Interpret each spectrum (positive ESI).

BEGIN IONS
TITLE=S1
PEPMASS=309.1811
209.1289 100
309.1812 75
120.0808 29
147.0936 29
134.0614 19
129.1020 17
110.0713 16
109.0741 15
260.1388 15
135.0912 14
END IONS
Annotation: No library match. Tentative formulas, best first: C16H25N2O4+ 0.15. Small ions: 135.0912 C8H11N2+, 120.0808 C8H10N+. Commonly read as 120.0808 (phenylalanine immonium), though other structures fit. Elutes at 3.1 min.

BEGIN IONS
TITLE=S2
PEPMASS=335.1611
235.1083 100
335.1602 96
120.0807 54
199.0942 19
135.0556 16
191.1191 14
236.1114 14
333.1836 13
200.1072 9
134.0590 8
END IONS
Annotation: Best ion formula, uncertain: C17H23N2O5+. Elutes at 3.1 min.
Peak assignments: 120.0807 C8H10N+; 134.0590 C8H8NO+; 135.0556 C7H7N2O+; 191.1191 C11H15N2O+; 200.1072 C13H14NO+; 235.1083 C12H15N2O3+; 335.1602 C17H23N2O5+ precursor

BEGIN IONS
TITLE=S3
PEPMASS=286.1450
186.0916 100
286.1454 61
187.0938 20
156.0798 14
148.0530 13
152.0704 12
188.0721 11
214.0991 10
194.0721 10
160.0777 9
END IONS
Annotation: C17H20NO3+; most likely C17H19NO3 as [M+H]+. No structure assigned. Elutes at 2.8 min.
Peak assignments: 148.0530 C9H8O2+•; 152.0704 C8H10NO2+; 156.0798 C11H10N+; 186.0916 C12H12NO+; 214.0991 C14H14O2+•

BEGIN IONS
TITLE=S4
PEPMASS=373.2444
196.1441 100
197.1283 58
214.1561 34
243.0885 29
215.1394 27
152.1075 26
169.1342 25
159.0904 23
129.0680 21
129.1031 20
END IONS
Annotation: C17H33N4O5+; most likely C17H32N4O5 as [M+H]+. No structure assigned. Elutes at 3.2 min.
Peak assignments: 129.1031 C6H13N2O+; 152.1075 C9H14NO+; 169.1342 C9H17N2O+; 196.1441 C10H18N3O+; 197.1283 C10H17N2O2+; 214.1561 C10H20N3O2+; 215.1394 C10H19N2O3+

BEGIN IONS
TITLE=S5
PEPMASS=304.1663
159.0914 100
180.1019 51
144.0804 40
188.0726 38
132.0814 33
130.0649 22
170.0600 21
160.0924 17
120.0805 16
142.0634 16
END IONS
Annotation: [M+H]+ of C16H21N3O3; a weak lead is tryptophylvaline, CC(C)C(NC(=O)C(N)Cc1c[nH]c2ccccc12)C(=O)O or something close to it. Class: Carboxylic acids and derivatives. Elutes at 2.9 min.
Ranked candidates for C16H21N3O3 [M+H]+: tryptophylvaline, CC(C)C(NC(=O)C(N)Cc1c[nH]c2ccccc12)C(=O)O (0.68); none of these (0.32)
Peak assignments: 120.0805 C8H10N+; 130.0649 C9H8N+; 132.0814 C9H10N+; 144.0804 C10H10N+; 159.0914 C10H11N2+; 170.0600 C11H8NO+; 180.1019 C10H14NO2+

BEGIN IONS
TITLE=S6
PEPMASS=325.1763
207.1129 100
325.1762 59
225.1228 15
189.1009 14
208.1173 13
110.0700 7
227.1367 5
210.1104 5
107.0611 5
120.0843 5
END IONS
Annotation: Best ion formula, uncertain: C16H25N2O5+. Elutes at 2.5 min.
Peak assignments: 107.0611 C6H7N2+; 189.1009 C11H13N2O+; 207.1129 C11H15N2O2+; 225.1228 C11H17N2O3+; 325.1762 C16H25N2O5+ precursor

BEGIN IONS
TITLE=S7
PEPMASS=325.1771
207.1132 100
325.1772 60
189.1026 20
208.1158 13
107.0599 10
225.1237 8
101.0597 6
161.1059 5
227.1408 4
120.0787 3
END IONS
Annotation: Best ion formula, uncertain: C16H25N2O5+. A better scan would help confirm this. Elutes at 2.5 min.
Peak assignments: 101.0597 C5H9O2+; 107.0599 C6H7N2+; 189.1026 C11H13N2O+; 207.1132 C11H15N2O2+; 225.1237 C11H17N2O3+; 325.1772 C16H25N2O5+ precursor

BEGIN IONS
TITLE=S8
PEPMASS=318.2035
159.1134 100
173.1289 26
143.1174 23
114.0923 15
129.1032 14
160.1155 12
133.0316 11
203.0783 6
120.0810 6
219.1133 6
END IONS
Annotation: Best ion formula, uncertain: C14H28N3O5+. A better scan would help confirm this. Elutes at 2.5 min.
Peak assignments: 114.0923 C6H12NO+; 120.0810 C8H10N+; 129.1032 C6H13N2O+; 143.1174 C7H15N2O+; 159.1134 C7H15N2O2+; 173.1289 C8H17N2O2+; 219.1133 C12H15N2O2+ (loss of C2H13NO3)

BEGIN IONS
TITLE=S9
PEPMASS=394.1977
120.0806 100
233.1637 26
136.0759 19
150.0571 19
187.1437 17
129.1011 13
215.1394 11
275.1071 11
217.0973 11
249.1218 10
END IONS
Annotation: C19H28N3O6+; most likely C19H27N3O6 as [M+H]+. No structure assigned. Elutes at 2.7 min.
Peak assignments: 120.0806 C8H10N+; 129.1011 C6H13N2O+; 136.0759 C8H10NO+; 187.1437 C9H19N2O2+; 215.1394 C10H19N2O3+; 217.0973 C12H13N2O2+; 233.1637 C14H21N2O+; 249.1218 C13H17N2O3+; 275.1071 C17H13N3O+•

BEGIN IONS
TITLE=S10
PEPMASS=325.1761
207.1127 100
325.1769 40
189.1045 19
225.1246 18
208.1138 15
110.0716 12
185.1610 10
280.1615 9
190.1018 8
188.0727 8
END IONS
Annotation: Best ion formula, uncertain: C16H25N2O5+. A better scan would help confirm this. Elutes at 2.2 min.
Peak assignments: 207.1127 C11H15N2O2+; 225.1246 C11H17N2O3+; 325.1769 C16H25N2O5+ precursor

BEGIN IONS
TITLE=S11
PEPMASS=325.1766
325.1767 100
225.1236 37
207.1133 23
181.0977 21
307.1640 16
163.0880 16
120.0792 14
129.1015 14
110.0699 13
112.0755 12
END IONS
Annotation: Best ion formula, uncertain: C16H25N2O5+. Elutes at 3.1 min.
Peak assignments: 112.0755 C6H10NO+; 129.1015 C6H13N2O+; 181.0977 C9H13N2O2+; 207.1133 C11H15N2O2+; 225.1236 C11H17N2O3+; 307.1640 C16H23N2O4+ (loss of H2O); 325.1767 C16H25N2O5+ precursor

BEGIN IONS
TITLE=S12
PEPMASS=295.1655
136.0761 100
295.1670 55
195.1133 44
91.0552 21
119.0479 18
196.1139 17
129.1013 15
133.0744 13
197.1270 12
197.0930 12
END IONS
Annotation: C15H23N2O4+; most likely C15H22N2O4 as [M+H]+. No structure assigned. Class: Carboxylic acids and derivatives. Elutes at 2.4 min.
Ranked candidates for C15H22N2O4 [M+H]+: 2-(6-aminohexanoylamino)-3-(4-hydroxyphenyl)propanoic acid, NCCCCCC(=O)NC(Cc1ccc(O)cc1)C(=O)O (0.09); H-Leu-Tyr-OH, CC(C)CC(N)C(=O)NC(Cc1ccc(O)cc1)C(=O)O (0.06); H-Tyr-Ile-OH, CCC(C)C(NC(=O)C(N)Cc1ccc(O)cc1)C(=O)O (0.05); none of these (0.80)
Peak assignments: 91.0552 C7H7+; 129.1013 C6H13N2O+; 136.0761 C8H10NO+; 195.1133 C10H15N2O2+; 197.0930 C9H13N2O3+ (loss of C6H10O); 295.1670 C15H23N2O4+ precursor

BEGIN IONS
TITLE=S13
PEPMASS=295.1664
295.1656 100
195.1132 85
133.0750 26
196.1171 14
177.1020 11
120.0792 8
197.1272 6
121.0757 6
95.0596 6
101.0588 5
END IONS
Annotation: Best ion formula, uncertain: C15H23N2O4+. Elutes at 2.6 min.
Peak assignments: 95.0596 C5H7N2+; 101.0588 C5H9O2+; 121.0757 C7H9N2+; 133.0750 C8H9N2+; 177.1020 C10H13N2O+; 195.1132 C10H15N2O2+; 197.1272 C10H17N2O2+ (loss of C5H6O2); 295.1656 C15H23N2O4+ precursor

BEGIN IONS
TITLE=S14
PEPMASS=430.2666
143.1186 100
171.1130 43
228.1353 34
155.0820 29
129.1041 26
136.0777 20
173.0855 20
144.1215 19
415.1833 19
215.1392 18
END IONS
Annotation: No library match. No formula scored well. Small ions: 143.1186 C7H15N2O+. Elutes at 2.7 min.

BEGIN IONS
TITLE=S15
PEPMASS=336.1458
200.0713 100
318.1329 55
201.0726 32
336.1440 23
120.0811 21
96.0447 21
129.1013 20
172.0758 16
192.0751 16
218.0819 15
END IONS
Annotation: Best ion formula, uncertain: C17H22NO6+. A better scan would help confirm this. Elutes at 2.5 min.
Peak assignments: 96.0447 C5H6NO+; 120.0811 C8H10N+; 172.0758 C11H10NO+; 200.0713 C12H10NO2+; 218.0819 C12H12NO3+; 318.1329 C17H20NO5+ (loss of H2O); 336.1440 C17H22NO6+ precursor

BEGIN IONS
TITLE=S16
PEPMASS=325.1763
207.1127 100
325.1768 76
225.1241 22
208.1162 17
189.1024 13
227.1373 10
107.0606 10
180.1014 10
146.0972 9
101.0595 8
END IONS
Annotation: Best ion formula, uncertain: C16H25N2O5+. Elutes at 2.5 min.
Peak assignments: 101.0595 C5H9O2+; 107.0606 C6H7N2+; 146.0972 C10H12N+; 180.1014 C10H14NO2+; 189.1024 C11H13N2O+; 207.1127 C11H15N2O2+; 225.1241 C11H17N2O3+; 325.1768 C16H25N2O5+ precursor

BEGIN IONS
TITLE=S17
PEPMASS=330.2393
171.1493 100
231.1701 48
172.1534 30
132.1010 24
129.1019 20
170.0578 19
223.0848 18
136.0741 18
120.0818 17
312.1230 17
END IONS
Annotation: Best ion formula, uncertain: C16H32N3O4+. Elutes at 3.2 min.

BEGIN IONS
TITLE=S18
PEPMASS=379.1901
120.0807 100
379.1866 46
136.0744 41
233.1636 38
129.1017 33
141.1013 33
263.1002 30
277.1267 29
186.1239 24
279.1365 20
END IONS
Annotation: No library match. No formula scored well. Small ions: 120.0807 C8H10N+. Commonly read as 120.0807 (phenylalanine immonium), though other structures fit. Elutes at 3.1 min.

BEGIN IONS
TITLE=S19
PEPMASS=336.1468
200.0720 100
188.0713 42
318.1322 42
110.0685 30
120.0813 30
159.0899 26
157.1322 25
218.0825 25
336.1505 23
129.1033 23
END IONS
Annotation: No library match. No formula scored well. Small ions: 129.1033 C6H13N2O+, 120.0813 C8H10N+. Commonly read as 120.0813 (phenylalanine immonium), though other structures fit. Elutes at 2.4 min.

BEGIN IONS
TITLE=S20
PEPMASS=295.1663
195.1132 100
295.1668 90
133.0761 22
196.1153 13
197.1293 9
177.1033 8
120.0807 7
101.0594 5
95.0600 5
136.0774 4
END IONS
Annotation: Best ion formula, uncertain: C15H23N2O4+. Elutes at 2.6 min.
Peak assignments: 95.0600 C5H7N2+; 101.0594 C5H9O2+; 120.0807 C8H10N+; 133.0761 C8H9N2+; 177.1033 C10H13N2O+; 195.1132 C10H15N2O2+; 197.1293 C10H17N2O2+ (loss of C5H6O2); 295.1668 C15H23N2O4+ precursor

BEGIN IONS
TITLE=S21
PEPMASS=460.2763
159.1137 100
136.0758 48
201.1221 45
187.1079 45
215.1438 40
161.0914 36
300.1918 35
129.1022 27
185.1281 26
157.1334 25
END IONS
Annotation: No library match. No formula scored well. Small ions: 161.0914 C6H13N2O3+. Elutes at 2.7 min.

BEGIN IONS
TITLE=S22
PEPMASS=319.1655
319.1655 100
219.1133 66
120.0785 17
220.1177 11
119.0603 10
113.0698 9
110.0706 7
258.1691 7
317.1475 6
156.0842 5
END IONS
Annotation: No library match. No formula scored well. Small ions: 119.0603 C7H7N2+. Elutes at 2.9 min.

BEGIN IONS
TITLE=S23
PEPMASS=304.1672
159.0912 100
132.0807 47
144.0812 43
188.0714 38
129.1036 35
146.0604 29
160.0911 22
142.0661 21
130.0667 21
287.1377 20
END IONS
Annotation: C16H22N3O3+; most likely C16H21N3O3 as [M+H]+. No structure assigned. Class: Carboxylic acids and derivatives. Elutes at 2.8 min.
Ranked candidates for C16H21N3O3 [M+H]+: Val-trp, CC(C)C(N)C(=O)NC(Cc1c[nH]c2ccccc12)C(=O)O (0.14); tryptophylvaline, CC(C)C(NC(=O)C(N)Cc1c[nH]c2ccccc12)C(=O)O (0.14); 2-(2-aminopentanoylamino)-3-(1H-indol-3-yl)propanoic acid, CCCC(N)C(=O)NC(Cc1c[nH]c2ccccc12)C(=O)O (0.12); none of these (0.60)
Peak assignments: 132.0807 C9H10N+; 142.0661 C10H8N+; 144.0812 C10H10N+; 146.0604 C9H8NO+; 159.0912 C10H11N2+; 188.0714 C11H10NO2+; 287.1377 C16H19N2O3+ (loss of NH3)

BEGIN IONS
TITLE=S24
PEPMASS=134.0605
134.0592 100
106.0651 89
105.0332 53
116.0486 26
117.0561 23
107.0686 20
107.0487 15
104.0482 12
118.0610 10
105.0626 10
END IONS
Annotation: C8H8NO+; most likely C8H7NO as [M+H]+. No structure assigned. A better scan would help confirm this. Elutes at 3.1 min.
Ranked candidates for C8H7NO [M+H]+: 2-Oxindole, O=C1Cc2ccccc2N1 (0.16); 3-hydroxyindole, Oc1c[nH]c2ccccc12 (0.04); none of these (0.80)
Peak assignments: 105.0332 C7H5O+ (loss of CH3N); 106.0651 C7H8N+ (loss of CO); 107.0487 C7H7O+ (loss of HCN); 116.0486 C8H6N+ (loss of H2O); 134.0592 C8H8NO+ precursor

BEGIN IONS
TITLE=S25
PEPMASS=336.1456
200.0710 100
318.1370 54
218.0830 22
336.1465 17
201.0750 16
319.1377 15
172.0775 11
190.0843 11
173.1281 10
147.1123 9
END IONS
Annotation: Best ion formula, uncertain: C17H22NO6+. Elutes at 2.5 min.

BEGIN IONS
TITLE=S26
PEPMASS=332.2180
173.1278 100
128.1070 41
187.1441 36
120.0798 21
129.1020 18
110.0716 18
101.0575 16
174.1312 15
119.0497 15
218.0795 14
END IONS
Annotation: C15H30N3O5+; most likely C15H29N3O5 as [M+H]+. No structure assigned. A better scan would help confirm this. Elutes at 2.5 min.
Peak assignments: 110.0716 C5H8N3+; 119.0497 C8H7O+; 120.0798 C8H10N+; 128.1070 C7H14NO+; 129.1020 C6H13N2O+; 173.1278 C8H17N2O2+; 187.1441 C9H19N2O2+

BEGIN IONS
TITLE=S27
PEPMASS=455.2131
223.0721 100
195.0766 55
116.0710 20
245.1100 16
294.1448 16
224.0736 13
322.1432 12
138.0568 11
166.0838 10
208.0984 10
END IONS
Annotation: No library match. No formula scored well. Small ions: 116.0710 C5H10NO2+. Elutes at 2.2 min.

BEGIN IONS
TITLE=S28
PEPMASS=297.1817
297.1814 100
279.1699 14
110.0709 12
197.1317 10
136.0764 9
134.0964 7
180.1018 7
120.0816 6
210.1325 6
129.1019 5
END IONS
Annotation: C15H25N2O4+; most likely C15H24N2O4 as [M+H]+. No structure assigned. Elutes at 3.1 min.

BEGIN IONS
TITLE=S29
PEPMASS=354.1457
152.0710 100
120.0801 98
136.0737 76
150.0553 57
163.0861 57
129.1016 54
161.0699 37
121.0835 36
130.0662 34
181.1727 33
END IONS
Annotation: Best ion formula, uncertain: C19H20N3O4+. Elutes at 3.3 min.
Peak assignments: 120.0801 C8H10N+; 129.1016 C6H13N2O+; 130.0662 C9H8N+; 150.0553 C8H8NO2+; 152.0710 C8H10NO2+; 161.0699 C9H9N2O+; 163.0861 C9H11N2O+

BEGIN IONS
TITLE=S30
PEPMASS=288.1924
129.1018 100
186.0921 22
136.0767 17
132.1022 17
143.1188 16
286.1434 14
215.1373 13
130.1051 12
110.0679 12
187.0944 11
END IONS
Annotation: C13H26N3O4+; most likely C13H25N3O4 as [M+H]+. No structure assigned. Elutes at 2.6 min.
Peak assignments: 129.1018 C6H13N2O+; 132.1022 C6H14NO2+; 136.0767 C8H10NO+; 143.1188 C7H15N2O+

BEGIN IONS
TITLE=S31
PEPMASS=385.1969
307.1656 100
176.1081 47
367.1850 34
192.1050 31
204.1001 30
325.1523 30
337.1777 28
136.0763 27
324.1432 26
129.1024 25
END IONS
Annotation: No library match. Tentative formulas, best first: C18H29N2O7+ 0.48. Losses from the precursor: H2O to 367.1850. Small ions: 136.0763 C8H10NO+. Commonly read as 136.0763 (tyrosine immonium), though other structures fit. Elutes at 2.7 min.

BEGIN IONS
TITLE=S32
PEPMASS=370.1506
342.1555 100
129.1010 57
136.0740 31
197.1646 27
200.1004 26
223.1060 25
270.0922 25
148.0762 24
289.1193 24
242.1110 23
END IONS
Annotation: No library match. No formula scored well. Losses from the precursor: CO to 342.1555. Elutes at 2.1 min.

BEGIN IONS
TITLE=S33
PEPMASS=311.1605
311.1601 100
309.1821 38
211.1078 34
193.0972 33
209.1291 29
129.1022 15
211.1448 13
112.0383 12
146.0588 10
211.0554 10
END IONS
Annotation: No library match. No formula scored well. Elutes at 2.8 min.

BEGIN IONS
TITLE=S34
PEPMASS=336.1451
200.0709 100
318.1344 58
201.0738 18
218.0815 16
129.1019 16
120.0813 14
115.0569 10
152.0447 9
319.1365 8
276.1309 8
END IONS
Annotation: Best ion formula, uncertain: C17H22NO6+. A better scan would help confirm this. Elutes at 2.5 min.
Peak assignments: 120.0813 C8H10N+; 200.0709 C12H10NO2+; 218.0815 C12H12NO3+; 318.1344 C17H20NO5+ (loss of H2O)

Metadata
Organism: Homo sapiens
Instrument: maXis
Study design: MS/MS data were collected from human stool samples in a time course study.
Material: stool
Method: maXis instrument, MS/MS
Project: Human Stool Study from Human Stool
Repository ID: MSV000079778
